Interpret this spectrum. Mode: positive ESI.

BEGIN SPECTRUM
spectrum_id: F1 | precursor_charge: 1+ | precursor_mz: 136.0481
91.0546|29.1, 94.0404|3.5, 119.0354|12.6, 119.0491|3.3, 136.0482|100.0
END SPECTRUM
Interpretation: Tentative composition C4H7N3NaO+. This ion alone may not settle the call. RT = 0.4 min

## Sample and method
Acquired on: q-exactive plus
Sample: run type: pooled QC
Dataset: chronic-stage Chagas disease - inner vs outer left ventricle (mouse)
Tags: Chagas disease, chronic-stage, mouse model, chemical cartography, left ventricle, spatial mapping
